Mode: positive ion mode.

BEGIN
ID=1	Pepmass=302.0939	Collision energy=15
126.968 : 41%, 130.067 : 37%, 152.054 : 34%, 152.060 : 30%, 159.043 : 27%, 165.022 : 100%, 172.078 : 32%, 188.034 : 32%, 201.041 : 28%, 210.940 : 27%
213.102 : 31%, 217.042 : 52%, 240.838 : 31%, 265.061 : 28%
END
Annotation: The ion is C15H13FN3O3+. Another ion of the same compound would help confirm this. Retention 2.8 min.

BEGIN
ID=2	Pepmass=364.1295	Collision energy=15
102.055 : 4%, 161.051 : 3%, 189.046 : 2%, 203.038 : 2%, 210.042 : 4%, 217.041 : 28%, 218.044 : 4%, 229.041 : 9%, 230.048 : 7%, 245.072 : 4%
346.119 : 100% [C17H17FN3O4+ (loss of H2O)], 347.122 : 17%, 348.125 : 2%, 364.129 : 3% [precursor]
END
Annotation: Ion formula probably C17H19FN3O5+. Retention 3.3 min.

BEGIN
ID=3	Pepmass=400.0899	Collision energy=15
180.103 : 63%, 181.103 : 57%, 183.066 : 60%, 205.050 : 66%, 208.094 : 73%, 225.062 : 59% [C11H10N2NaO2+], 288.044 : 81%, 316.953 : 76%, 330.098 : 78% [C17H16NO6+ (loss of FN2Na)], 332.114 : 100%
340.972 : 100%, 358.990 : 91%, 359.036 : 66%, 384.016 : 63%
END
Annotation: Likely formula C17H16FN3O6 ([M+Na]+, ion C17H16FN3NaO6+). Class: Carboxylic acids and derivatives. Another ion of the same compound would help confirm this. Retention 2.8 min.

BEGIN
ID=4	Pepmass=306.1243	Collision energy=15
161.052 : 9% [C9H6FN2+], 162.058 : 26%, 189.047 : 11%, 190.054 : 17%, 200.075 : 9%, 203.062 : 9% [C11H8FN2O+], 217.041 : 72% [C11H6FN2O2+ (loss of C4H11NO)], 218.046 : 33%, 226.062 : 10%, 227.070 : 12% [C14H11O3+ (loss of CH6FN3)]
231.056 : 22% [C12H8FN2O2+ (loss of C3H9NO)], 268.107 : 72% [C15H14N3O2+ (loss of H3FO)], 288.114 : 100% [C15H15FN3O2+ (loss of H2O)], 289.118 : 19%
END
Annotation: Tentatively NCCNc1cc2c(cc1F)c(=O)c(C(=O)O)cn2C1CC1 (C15H16FN3O3, [M+H]+). Class: Quinolines and derivatives. Retention 2.2 min.
Candidates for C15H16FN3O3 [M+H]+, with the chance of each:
NCCNc1cc2c(cc1F)c(=O)c(C(=O)O)cn2C1CC1, p=68%
other, p=32%

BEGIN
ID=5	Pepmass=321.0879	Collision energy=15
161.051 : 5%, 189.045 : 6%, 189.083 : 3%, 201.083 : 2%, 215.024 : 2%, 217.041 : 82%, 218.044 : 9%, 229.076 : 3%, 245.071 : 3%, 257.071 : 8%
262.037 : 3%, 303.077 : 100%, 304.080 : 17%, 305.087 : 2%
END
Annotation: Likely metal adduct ion. Retention 3.6 min.

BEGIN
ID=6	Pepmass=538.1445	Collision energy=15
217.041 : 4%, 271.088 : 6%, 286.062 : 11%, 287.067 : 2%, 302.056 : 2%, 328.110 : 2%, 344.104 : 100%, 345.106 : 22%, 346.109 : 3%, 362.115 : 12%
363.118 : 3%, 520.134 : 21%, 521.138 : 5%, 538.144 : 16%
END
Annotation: Precursor loses H2O to 520.134, C6H8O6 to 362.115. Ranked ion formulas (unconfirmed): C26H24N3O10+ (93% of fragment height). Retention 3.0 min.

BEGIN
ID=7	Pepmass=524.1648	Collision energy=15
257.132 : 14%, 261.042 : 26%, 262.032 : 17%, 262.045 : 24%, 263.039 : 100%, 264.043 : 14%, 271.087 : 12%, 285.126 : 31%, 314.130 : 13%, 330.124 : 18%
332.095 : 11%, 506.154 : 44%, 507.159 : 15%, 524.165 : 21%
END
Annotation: Precursor loses H2O to 506.154. Retention 3.5 min.

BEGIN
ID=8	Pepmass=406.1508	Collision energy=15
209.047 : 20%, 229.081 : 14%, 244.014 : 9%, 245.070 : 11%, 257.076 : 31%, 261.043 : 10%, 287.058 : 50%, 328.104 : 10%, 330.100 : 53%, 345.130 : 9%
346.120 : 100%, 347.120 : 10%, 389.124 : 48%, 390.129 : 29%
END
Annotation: Precursor loses NH3 to 389.124, C6H6 to 328.104. Retention 3.1 min.

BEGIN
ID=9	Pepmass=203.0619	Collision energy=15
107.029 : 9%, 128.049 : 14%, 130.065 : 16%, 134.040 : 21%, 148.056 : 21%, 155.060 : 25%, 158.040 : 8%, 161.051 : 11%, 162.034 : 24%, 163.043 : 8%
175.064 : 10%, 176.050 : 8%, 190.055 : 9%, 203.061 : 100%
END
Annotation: Precursor loses HCN to 176.050, C2H2O to 161.051, CH3NO to 158.040. Fragments with one fitting formula: 128.049 C9H6N+. Ranked ion formulas (unconfirmed): C11H8FN2O+ (80% of fragment height). Retention 2.3 min.

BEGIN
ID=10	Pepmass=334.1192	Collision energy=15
125.024 : 16%, 130.066 : 8%, 161.050 : 6% [C9H6FN2+], 189.047 : 12% [C10H6FN2O+], 217.040 : 76%, 218.045 : 15%, 229.040 : 9% [C12H6FN2O2+], 230.048 : 10%, 232.061 : 9% [C12H10NO4+], 245.072 : 8%
246.111 : 8% [C14H16NO3+ (loss of C2HFN2O)], 289.148 : 7%, 316.109 : 100% [C16H15FN3O3+ (loss of H2O)], 317.111 : 13%
END
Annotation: Likely formula C16H16FN3O4 ([M+H]+, ion C16H17FN3O4+). Retention 2.9 min.
Candidates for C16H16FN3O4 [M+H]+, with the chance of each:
O=CNCCNc1cc2c(cc1F)c(=O)c(C(=O)O)cn2C1CC1 (in silico), p=17%
CC1COc2c(N3CC(N)C3)c(F)cc3c(=O)c(C(=O)O)cn1c23, p=8%
other, p=75%

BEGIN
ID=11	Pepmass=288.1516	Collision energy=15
148.056 : 7% [C9H7FN+], 162.035 : 8% [C9H5FNO+], 176.074 : 8%, 189.046 : 22% [C10H6FN2O+ (loss of C6H13N)], 191.062 : 21% [C10H8FN2O+ (loss of C6H11N)], 203.062 : 55% [C11H8FN2O+ (loss of C5H11N)], 204.069 : 26%, 205.077 : 51% [C11H10FN2O+ (loss of C5H9N)], 217.077 : 6% [C12H10FN2O+ (loss of C4H9N)], 231.093 : 28% [C13H12FN2O+ (loss of C3H7N)]
245.109 : 100% [C14H14FN2O+ (loss of C2H5N)], 246.111 : 14%, 268.144 : 23% [C16H18N3O+ (loss of HF)], 288.151 : 96% [precursor]
END
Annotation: [M+H]+ of C16H18FN3O, probably 1-cyclopropyl-6-fluoro-7-piperazin-1-ylquinolin-4-one, O=c1ccn(C2CC2)c2cc(N3CCNCC3)c(F)cc12. Retention 2.2 min.
Candidates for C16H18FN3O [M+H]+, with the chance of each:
1-cyclopropyl-6-fluoro-7-piperazin-1-ylquinolin-4-one, O=c1ccn(C2CC2)c2cc(N3CCNCC3)c(F)cc12, p=74%
other, p=26%

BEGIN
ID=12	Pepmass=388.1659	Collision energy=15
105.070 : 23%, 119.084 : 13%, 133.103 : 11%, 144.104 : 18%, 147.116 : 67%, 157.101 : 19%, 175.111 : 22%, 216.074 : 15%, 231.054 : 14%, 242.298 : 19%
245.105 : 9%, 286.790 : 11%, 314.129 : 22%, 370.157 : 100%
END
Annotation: The ion is C16H28NaO9+. The selected precursor is its M+1 isotope peak. Retention 3.1 min.

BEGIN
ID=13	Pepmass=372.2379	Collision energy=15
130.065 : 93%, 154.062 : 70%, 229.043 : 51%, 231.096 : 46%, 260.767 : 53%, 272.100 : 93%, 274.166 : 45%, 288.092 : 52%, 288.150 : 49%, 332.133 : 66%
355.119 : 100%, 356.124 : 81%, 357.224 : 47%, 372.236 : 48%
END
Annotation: Ion formula probably C19H34NO6+. Another ion of the same compound would help confirm this. Much of the strong signal is not assigned to this ion. Retention 3.7 min.

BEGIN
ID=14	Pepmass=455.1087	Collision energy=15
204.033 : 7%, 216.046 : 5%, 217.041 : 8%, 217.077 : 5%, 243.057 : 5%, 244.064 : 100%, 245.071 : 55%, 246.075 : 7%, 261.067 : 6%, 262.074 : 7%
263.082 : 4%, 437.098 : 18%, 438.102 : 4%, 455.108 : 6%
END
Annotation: Precursor loses H2O to 437.098. Ranked ion formulas (unconfirmed): C15H24N2O12P+ (100% of fragment height). Retention 2.5 min.

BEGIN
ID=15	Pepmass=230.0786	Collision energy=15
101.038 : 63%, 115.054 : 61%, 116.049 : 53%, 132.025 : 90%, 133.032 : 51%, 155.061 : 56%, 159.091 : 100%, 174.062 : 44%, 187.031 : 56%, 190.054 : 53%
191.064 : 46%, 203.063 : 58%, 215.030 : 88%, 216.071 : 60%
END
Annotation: Fragments with one fitting formula: 115.054 C9H7+, 101.038 C8H5+. Retention 3.2 min.

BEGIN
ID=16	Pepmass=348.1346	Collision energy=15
174.072 : 6% [C11H9FN+], 189.083 : 7% [C11H10FN2+], 201.081 : 7% [C12H10FN2+], 215.063 : 7% [C12H8FN2O+], 217.041 : 6%, 229.078 : 12%, 230.083 : 8%, 245.107 : 100% [C14H14FN2O+], 246.111 : 27%, 272.082 : 8% [C14H11FN3O2+ (loss of C3H8O2)]
286.134 : 8% [C16H17FN3O+ (loss of CH2O3)], 287.142 : 35% [C16H19N2O3+ (loss of CFNO)], 289.096 : 6% [C15H14FN2O3+ (loss of C2H5NO)], 330.124 : 54% [C17H17FN3O3+ (loss of H2O)]
END
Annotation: Ion formula probably C17H19FN3O4+. Class: Quinolines and derivatives. Retention 3.9 min.

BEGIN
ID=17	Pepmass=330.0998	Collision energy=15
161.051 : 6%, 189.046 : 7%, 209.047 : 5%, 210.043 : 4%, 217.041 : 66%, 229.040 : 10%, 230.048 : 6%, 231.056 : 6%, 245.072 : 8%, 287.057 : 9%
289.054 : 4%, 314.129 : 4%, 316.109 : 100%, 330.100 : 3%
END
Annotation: The ion is C17H17ClN3O2+. A better scan would help confirm this. Much of the strong signal is not assigned to this ion. Retention 3.5 min.

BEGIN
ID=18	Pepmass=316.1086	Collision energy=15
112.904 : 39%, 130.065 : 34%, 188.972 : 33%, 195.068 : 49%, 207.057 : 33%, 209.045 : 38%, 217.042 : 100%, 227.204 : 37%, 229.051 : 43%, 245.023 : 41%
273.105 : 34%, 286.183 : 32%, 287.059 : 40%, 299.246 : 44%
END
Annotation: Precursor loses HNCO to 273.105. Fragments with one fitting formula: 130.065 C9H8N+. Retention 3.5 min.

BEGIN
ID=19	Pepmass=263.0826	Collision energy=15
121.032 : 6%, 147.035 : 7% [C8H4FN2+], 148.040 : 4%, 148.044 : 16%, 176.038 : 7%, 177.082 : 6% [C10H10FN2+ (loss of C3H2O3)], 203.026 : 13%, 203.062 : 5% [C11H8FN2O+ (loss of C2H4O2)], 204.033 : 64%, 205.037 : 8%
216.068 : 3%, 217.077 : 8% [C12H10FN2O+ (loss of CH2O2)], 245.073 : 100% [C13H10FN2O2+ (loss of H2O)], 246.076 : 14%
END
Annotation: Likely formula C13H11FN2O3 ([M+H]+, ion C13H12FN2O3+). Class: Quinolines and derivatives. Retention 2.0 min.
Candidates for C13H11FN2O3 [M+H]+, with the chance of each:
Nc1cc2c(cc1F)c(=O)c(C(=O)O)cn2C1CC1, p=23%
Nc1c(F)ccc2c1c(=O)c(C(=O)O)cn2C1CC1, p=3%
other, p=74%

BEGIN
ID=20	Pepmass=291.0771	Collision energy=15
103.054 : 5%, 120.081 : 11%, 149.062 : 3%, 160.052 : 4%, 177.081 : 5% [C10H10FN2+], 203.024 : 3%, 204.029 : 4% [C10H6NO4+ (loss of C4H6FN)], 205.074 : 2%, 217.043 : 4%, 217.075 : 5%
245.071 : 25% [C13H10FN2O2+ (loss of CH2O2)], 255.058 : 3%, 273.066 : 100% [C14H10FN2O3+ (loss of H2O)], 274.069 : 17%
END
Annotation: Ion formula probably C14H12FN2O4+. Retention 3.8 min.

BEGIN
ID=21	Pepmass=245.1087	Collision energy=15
107.029 : 8% [C7H4F+], 134.040 : 17% [C8H5FN+], 148.056 : 19% [C9H7FN+ (loss of C5H7NO)], 162.035 : 27% [C9H5FNO+ (loss of C5H9N)], 175.067 : 9% [C10H8FN2+ (loss of C4H6O)], 176.074 : 9%, 189.046 : 68% [C10H6FN2O+ (loss of C4H8)], 203.062 : 65% [C11H8FN2O+ (loss of C3H6)], 204.069 : 38%, 205.077 : 17% [C11H10FN2O+ (loss of C3H4)]
217.078 : 7% [C12H10FN2O+ (loss of C2H4)], 229.077 : 7% [C13H10FN2O+ (loss of CH4)], 231.056 : 32%, 245.109 : 100% [precursor]
END
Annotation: Ion formula probably C14H14FN2O+. Retention 2.2 min.

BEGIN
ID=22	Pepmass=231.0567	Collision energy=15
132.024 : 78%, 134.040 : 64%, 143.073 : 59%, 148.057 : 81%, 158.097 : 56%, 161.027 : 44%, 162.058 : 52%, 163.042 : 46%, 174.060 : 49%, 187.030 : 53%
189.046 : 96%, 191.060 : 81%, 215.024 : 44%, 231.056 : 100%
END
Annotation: Precursor loses C2H2O to 189.046. Retention 2.3 min.

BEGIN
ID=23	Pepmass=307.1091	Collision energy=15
134.039 : 4%, 161.051 : 4% [C9H6FN2+], 161.056 : 4% [C5H9N2O4+], 189.044 : 9%, 207.068 : 4%, 209.873 : 21%, 209.877 : 13%, 210.880 : 5%, 217.041 : 100% [C11H6FN2O2+ (loss of C4H10O2)], 218.043 : 15%
218.049 : 6%, 227.883 : 5%, 289.098 : 69% [C15H14FN2O3+ (loss of H2O)], 290.102 : 9%
END
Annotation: Likely formula C15H15FN2O4 ([M+H]+, ion C15H16FN2O4+). Class: Quinolines and derivatives. Retention 3.7 min.

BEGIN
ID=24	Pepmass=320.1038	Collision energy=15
161.051 : 6% [C9H6FN2+], 186.059 : 5%, 189.046 : 8%, 189.081 : 5% [C11H10FN2+], 201.082 : 3%, 215.024 : 3%, 215.061 : 3%, 217.040 : 85%, 218.044 : 14%, 229.078 : 6% [C13H10FN2O+ (loss of C2H5NO3)]
257.071 : 37% [C14H10FN2O2+ (loss of CH5NO2)], 258.078 : 3%, 302.094 : 100% [C15H13FN3O3+ (loss of H2O)], 303.096 : 17%
END
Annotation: Tentatively NC(=O)CNc1cc2c(cc1F)c(=O)c(C(=O)O)cn2C1CC1 (C15H14FN3O4, [M+H]+). Class: Quinolines and derivatives. Retention 2.7 min.
Candidates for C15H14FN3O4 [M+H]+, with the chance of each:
NC(=O)CNc1cc2c(cc1F)c(=O)c(C(=O)O)cn2C1CC1, p=55%
other, p=45%

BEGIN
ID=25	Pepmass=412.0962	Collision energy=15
190.048 : 1%, 231.056 : 55%, 232.060 : 8%, 294.124 : 6% [C14H17FN3O3+], 295.126 : 1%, 314.129 : 100% [C17H17FN3O2+ (loss of H2O4S)], 315.132 : 20%, 316.136 : 2%, 332.140 : 15% [C17H19FN3O3+ from *N1CCN(c2cc3c(cc2F)c(=O)c(C(=O)O)cn3C2CC2)CC1], 333.142 : 3%
END
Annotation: [M+H]+ of C17H18FN3O6S, probably sulfociprofloxacin, O=C(O)c1cn(C2CC2)c2cc(N3CCN(S(=O)(=O)O)CC3)c(F)cc2c1=O. Class: Quinolines and derivatives. Retention 3.2 min.
Candidates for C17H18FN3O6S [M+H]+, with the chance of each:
sulfociprofloxacin, O=C(O)c1cn(C2CC2)c2cc(N3CCN(S(=O)(=O)O)CC3)c(F)cc2c1=O, p=74%
other, p=26%

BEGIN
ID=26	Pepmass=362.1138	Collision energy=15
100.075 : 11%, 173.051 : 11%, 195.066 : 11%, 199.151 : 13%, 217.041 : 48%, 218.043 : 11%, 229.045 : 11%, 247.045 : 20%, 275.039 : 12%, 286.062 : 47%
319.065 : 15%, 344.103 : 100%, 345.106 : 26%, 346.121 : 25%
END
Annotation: Precursor loses H2O to 344.103. Retention 3.9 min.

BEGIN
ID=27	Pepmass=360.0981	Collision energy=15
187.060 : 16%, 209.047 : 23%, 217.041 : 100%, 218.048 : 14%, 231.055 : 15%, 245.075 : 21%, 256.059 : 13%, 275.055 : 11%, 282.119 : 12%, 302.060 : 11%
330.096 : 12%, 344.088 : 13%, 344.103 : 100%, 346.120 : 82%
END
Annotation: The ion is C17H15FN3O5+. Another ion of the same compound would help confirm this. Retention 2.8 min.

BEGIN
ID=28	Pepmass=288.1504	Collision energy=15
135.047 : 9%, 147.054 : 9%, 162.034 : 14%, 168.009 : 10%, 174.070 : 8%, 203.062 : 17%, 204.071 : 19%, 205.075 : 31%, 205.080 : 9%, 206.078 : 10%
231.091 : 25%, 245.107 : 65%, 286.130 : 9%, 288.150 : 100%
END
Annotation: [M+H]+ of C16H18FN3O, probably 1-cyclopropyl-6-fluoro-7-piperazin-1-ylquinolin-4-one, O=c1ccn(C2CC2)c2cc(N3CCNCC3)c(F)cc12. Retention 3.3 min.

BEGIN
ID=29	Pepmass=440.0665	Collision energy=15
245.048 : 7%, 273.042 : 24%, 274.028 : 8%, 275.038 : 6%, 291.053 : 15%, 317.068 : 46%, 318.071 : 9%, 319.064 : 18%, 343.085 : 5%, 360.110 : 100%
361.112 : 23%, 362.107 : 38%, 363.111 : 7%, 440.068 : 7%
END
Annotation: Precursor loses SO3 to 360.110. Ranked ion formulas (unconfirmed): C15H22NO10S2+ (90% of fragment height). Retention 2.9 min.

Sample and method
Acquired on: Waters SYNAPT G2-S
